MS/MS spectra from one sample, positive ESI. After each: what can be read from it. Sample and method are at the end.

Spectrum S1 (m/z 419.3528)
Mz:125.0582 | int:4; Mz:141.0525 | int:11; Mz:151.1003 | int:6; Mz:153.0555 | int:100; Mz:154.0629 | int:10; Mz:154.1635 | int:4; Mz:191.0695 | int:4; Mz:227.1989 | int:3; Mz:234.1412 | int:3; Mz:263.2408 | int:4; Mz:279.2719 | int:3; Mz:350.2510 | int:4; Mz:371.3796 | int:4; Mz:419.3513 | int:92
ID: Best ion formula, uncertain: C27H47O3+. A better scan would help confirm this. Eluted at 543 s.

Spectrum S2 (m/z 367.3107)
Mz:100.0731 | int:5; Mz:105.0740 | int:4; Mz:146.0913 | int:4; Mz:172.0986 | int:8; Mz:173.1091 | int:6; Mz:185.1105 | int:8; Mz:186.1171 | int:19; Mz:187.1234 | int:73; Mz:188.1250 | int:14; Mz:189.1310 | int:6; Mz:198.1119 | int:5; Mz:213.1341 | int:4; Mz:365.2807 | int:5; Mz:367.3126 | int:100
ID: Unassigned. Eluted at 545 s.

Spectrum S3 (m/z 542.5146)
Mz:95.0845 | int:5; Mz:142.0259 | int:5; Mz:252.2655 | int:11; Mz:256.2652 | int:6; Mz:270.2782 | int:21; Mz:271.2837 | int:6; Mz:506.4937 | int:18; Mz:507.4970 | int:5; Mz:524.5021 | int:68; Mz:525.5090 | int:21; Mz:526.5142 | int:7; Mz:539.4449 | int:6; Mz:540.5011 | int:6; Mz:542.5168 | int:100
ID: Mass differences fit H2O to 524.5021. Formula candidates: C33H68NO4+ 0.90. The first would be C33H67NO4 as [M+H]+. Under C33H68NO4+: assigned ions: 524.5021 C33H66NO3+, 270.2782 C17H36NO+, 95.0845 C7H11+. Eluted at 546 s.

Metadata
Organism: Homo sapiens
Acquired on: maXis
Preparation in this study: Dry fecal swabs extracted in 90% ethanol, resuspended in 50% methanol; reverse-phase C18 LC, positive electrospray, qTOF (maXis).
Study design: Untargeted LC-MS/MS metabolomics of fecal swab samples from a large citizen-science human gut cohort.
Clinical group: unhealthy (not otherwise specified)
Material: feces
Extract: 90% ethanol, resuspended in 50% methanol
Title: AmericanGut3K dataset
